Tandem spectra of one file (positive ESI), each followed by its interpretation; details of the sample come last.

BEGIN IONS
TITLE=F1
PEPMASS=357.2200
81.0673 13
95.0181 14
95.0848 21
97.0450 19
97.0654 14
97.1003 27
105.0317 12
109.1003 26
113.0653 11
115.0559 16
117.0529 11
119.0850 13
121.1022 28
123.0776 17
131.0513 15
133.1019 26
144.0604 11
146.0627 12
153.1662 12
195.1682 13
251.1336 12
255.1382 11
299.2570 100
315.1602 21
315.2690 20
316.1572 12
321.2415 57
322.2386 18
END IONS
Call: By mass alone: 133.1019 C10H13+, 119.0850 C9H11+, 109.1003 C8H13+, 97.1003 C7H13+, 97.0654 C6H9O+, 95.0848 C7H11+. Retention 9.8 min.

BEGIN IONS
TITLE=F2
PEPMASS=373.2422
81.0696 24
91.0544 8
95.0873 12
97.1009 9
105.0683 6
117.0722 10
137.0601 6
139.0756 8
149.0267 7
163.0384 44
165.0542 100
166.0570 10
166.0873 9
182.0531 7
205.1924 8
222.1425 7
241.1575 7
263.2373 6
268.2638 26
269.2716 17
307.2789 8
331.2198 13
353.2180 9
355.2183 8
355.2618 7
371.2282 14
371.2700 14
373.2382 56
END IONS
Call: Ion C23H33O4+, likely [M+H]+ of C23H32O4; structure open. Confidence 0.81. Retention 9.8 min.
Ranked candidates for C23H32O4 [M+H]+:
LL-Z1272.Episilon, CC(=CCc1c(O)cc(C)c(C=O)c1O)CCC1(C)C(C)CCC(=O)C1C, p=14%
none of these, p=86%
Assigned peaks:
373.2382 precursor
241.1575 C17H21O+ (loss of C6H12O3)
165.0542 C9H9O3+
163.0384 C9H7O3+
139.0756 C8H11O2+
137.0601 C8H9O2+
97.1009 C7H13+
91.0544 C7H7+
81.0696 C6H9+

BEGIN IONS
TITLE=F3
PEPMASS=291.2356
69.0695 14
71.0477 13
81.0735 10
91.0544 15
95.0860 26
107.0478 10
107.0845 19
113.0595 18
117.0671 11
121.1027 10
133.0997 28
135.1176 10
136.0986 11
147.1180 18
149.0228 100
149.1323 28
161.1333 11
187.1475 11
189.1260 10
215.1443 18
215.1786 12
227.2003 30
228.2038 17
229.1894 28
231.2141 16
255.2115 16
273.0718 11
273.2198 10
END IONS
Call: Ion formula probably C19H31O2+. Retention 9.8 min.

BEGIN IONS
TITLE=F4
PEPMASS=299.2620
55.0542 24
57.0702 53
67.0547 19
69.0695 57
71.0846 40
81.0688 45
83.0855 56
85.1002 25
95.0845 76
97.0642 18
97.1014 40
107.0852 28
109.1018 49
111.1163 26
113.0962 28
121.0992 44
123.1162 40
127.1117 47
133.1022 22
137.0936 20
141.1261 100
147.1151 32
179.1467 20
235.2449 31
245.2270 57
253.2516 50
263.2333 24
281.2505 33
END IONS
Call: [M+H]+ of C18H34O3; best candidate, uncertain: 10-Oxooctadecanoic acid, CCCCCCCCC(=O)CCCCCCCCC(=O)O. Likely class: Fatty Acyls. Confidence 0.61. Retention 9.8 min.
Ranked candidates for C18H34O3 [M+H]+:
10-Oxooctadecanoic acid, CCCCCCCCC(=O)CCCCCCCCC(=O)O, p=61%
none of these, p=39%
Assigned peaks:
253.2516 C17H33O+ (loss of CH2O2)
245.2270 C18H29+ (loss of 3 H2O)
141.1261 C9H17O+ (loss of C9H18O2)
127.1117 C8H15O+ (loss of C10H20O2)
123.1162 C9H15+ (loss of C9H20O3)
113.0962 C7H13O+ (loss of C11H22O2)
111.1163 C8H15+ (loss of C10H20O3)
109.1018 C8H13+ (loss of C10H22O3)
107.0852 C8H11+ (loss of C10H24O3)
97.1014 C7H13+
97.0642 C6H9O+
95.0845 C7H11+
85.1002 C6H13+
83.0855 C6H11+
81.0688 C6H9+
71.0846 C5H11+
69.0695 C5H9+
67.0547 C5H7+
57.0702 C4H9+
55.0542 C4H7+

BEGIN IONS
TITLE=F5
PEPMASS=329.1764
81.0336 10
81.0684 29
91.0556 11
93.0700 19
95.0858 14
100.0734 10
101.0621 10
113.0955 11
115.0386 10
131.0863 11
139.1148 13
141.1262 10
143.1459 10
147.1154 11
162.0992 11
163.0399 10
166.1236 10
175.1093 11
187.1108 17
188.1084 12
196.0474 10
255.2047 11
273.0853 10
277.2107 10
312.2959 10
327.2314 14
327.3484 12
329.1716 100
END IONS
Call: Ion formula C18H26NaO4+; adduct and structure open. This ion alone may not settle the call. Retention 9.8 min.

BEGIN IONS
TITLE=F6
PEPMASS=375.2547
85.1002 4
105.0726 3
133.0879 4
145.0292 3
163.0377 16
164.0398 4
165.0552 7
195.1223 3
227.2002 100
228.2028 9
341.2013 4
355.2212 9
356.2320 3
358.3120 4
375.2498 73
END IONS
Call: Ion formula probably C23H35O4+. A better scan would help confirm this. Confidence 0.88. Retention 9.9 min.
Assigned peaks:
375.2498 precursor
227.2002 C14H27O2+ (loss of C9H8O2)
165.0552 C9H9O3+
163.0377 C9H7O3+

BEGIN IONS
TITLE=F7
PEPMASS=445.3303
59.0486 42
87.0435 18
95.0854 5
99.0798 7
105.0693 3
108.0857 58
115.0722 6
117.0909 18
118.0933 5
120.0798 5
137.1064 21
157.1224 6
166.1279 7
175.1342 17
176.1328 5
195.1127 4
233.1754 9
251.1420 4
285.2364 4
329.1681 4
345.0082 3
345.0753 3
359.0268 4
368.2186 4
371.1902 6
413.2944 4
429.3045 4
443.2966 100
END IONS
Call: By mass alone: 157.1224 C9H17O2+, 137.1064 C8H13N2+, 95.0854 C7H11+, 87.0435 C4H7O2+, 59.0486 C3H7O+. Retention 9.9 min.

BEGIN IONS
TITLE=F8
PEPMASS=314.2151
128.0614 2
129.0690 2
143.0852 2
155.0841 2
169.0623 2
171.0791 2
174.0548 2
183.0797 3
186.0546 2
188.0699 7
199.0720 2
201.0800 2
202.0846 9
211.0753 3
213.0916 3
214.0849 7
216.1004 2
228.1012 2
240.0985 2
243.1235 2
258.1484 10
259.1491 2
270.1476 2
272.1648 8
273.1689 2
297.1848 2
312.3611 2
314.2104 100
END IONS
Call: Ion formula probably C20H28NO2+. Confidence 0.80. Retention 9.9 min.
Assigned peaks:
314.2104 precursor
297.1848 C20H25O2+ (loss of NH3)
272.1648 C17H22NO2+ (loss of C3H6)
270.1476 C17H20NO2+ (loss of C3H8)
258.1484 C16H20NO2+ (loss of C4H8)
243.1235 C15H17NO2+•
228.1012 C14H14NO2+ (loss of C6H14)
216.1004 C13H14NO2+ (loss of C7H14)
214.0849 C13H12NO2+ (loss of C7H16)
213.0916 C14H13O2+ (loss of C6H15N)
202.0846 C12H12NO2+ (loss of C8H16)
188.0699 C11H10NO2+ (loss of C9H18)
186.0546 C11H8NO2+ (loss of C9H20)
183.0797 C13H11O+ (loss of C7H17NO)
174.0548 C10H8NO2+ (loss of C10H20)
171.0791 C12H11O+ (loss of C8H17NO)
155.0841 C12H11+ (loss of C8H17NO2)
143.0852 C11H11+ (loss of C9H17NO2)
129.0690 C10H9+ (loss of C10H19NO2)
128.0614 C10H8+•

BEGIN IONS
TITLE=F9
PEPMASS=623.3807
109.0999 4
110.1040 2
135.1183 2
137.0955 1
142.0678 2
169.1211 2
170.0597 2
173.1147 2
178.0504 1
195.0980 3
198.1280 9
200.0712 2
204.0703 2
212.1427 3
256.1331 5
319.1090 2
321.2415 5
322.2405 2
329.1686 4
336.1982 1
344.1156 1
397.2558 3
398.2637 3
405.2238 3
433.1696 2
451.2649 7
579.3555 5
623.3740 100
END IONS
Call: No confident match or formula. Retention 10.0 min.

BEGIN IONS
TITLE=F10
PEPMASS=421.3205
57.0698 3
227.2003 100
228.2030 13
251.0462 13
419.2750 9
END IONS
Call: Ion C22H45O7+, likely [M+H]+ of C22H44O7; structure open. A better scan would help confirm this. Confidence 0.70. Retention 10.0 min.
Ranked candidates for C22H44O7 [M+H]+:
CCCCCCCCCCCC(=O)OCCOCCOCCOCCOCCO, p=27%
none of these, p=73%
Assigned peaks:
227.2003 C14H27O2+ (loss of C8H18O5)

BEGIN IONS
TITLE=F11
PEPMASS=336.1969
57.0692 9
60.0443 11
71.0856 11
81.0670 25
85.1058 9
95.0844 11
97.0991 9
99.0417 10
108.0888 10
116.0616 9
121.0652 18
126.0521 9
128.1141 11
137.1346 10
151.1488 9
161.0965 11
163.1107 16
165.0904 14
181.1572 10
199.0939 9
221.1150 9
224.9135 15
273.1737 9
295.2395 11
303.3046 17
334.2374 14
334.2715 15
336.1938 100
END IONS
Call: Ion formula probably C20H27NNaO2+. This ion alone may not settle the call. Retention 10.0 min.

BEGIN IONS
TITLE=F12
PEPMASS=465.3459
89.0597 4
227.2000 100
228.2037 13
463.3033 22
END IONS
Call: Ranked ion formulas (unconfirmed): C24H49O8+, score 0.34. Retention 10.1 min.

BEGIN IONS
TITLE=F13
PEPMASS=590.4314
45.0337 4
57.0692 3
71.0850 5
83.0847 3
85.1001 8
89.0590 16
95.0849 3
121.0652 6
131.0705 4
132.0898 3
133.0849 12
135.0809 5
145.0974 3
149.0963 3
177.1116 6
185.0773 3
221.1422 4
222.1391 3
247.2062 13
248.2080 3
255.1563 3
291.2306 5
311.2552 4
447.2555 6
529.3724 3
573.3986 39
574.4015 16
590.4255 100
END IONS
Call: Ion C31H60NO9+, likely [M+NH4]+ of C31H56O9; structure open. Confidence 0.74. Retention 10.1 min.
Ranked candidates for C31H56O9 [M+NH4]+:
CCCCCCC(C)(C)c1ccc(OCCOCCOCCOCCOCCOCCOCCOCCO)cc1, p=19%
CCCCCCCCCc1ccc(OCCOCCOCCOCCOCCOCCOCCOCCO)cc1, p=18%
none of these, p=63%
Assigned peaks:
590.4255 precursor
573.3986 C31H57O9+ (loss of NH3)
529.3724 C29H53O8+ (loss of C2H7NO)
447.2555 C22H39O9+ (loss of C9H21N)
311.2552 C19H35O3+
291.2306 C19H31O2+
247.2062 C17H27O+
149.0963 C10H13O+
135.0809 C9H11O+
131.0705 C6H11O3+
121.0652 C8H9O+
95.0849 C7H11+
85.1001 C6H13+
83.0847 C6H11+
71.0850 C5H11+
57.0692 C4H9+
45.0337 C2H5O+

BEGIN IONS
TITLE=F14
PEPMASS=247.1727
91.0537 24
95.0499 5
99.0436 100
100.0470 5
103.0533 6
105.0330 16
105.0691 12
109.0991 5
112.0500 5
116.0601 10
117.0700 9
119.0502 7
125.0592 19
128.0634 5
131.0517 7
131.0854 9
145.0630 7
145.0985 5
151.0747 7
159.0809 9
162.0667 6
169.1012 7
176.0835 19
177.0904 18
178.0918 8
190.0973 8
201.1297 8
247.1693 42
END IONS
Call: Ion formula probably C16H23O2+. Confidence 0.59. Retention 10.1 min.
Assigned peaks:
247.1693 precursor
177.0904 C11H13O2+ (loss of C5H10)
176.0835 C11H12O2+•
169.1012 C13H13+ (loss of C3H10O2)
159.0809 C11H11O+ (loss of C5H12O)
151.0747 C9H11O2+ (loss of C7H12)
131.0854 C10H11+ (loss of C6H12O2)
125.0592 C7H9O2+ (loss of C9H14)
117.0700 C9H9+ (loss of C7H14O2)
105.0691 C8H9+ (loss of C8H14O2)
105.0330 C7H5O+ (loss of C9H18O)
103.0533 C8H7+ (loss of C8H16O2)
99.0436 C5H7O2+ (loss of C11H16)
95.0499 C6H7O+ (loss of C10H16O)
91.0537 C7H7+ (loss of C9H16O2)

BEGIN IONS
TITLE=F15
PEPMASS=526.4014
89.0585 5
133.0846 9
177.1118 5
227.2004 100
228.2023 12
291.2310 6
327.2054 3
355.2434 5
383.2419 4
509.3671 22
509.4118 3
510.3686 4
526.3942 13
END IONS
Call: Tentatively CCCCCCCCCCCC(=O)OCCOCCOCCOCCOCCOCCOCCO or a related isomer (C26H52O9, [M+NH4]+). Confidence 0.70. Retention 10.2 min.
Ranked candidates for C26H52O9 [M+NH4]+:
CCCCCCCCCCCC(=O)OCCOCCOCCOCCOCCOCCOCCO, p=70%
none of these, p=30%
Assigned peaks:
526.3942 precursor
509.3671 C26H53O9+ (loss of NH3)
227.2004 C14H27O2+
177.1118 C8H17O4+
133.0846 C6H13O3+
89.0585 C4H9O2+

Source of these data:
MS platform: Xevo G2 Q-Tof
Run type: medium control
Project: Stachybotrys at
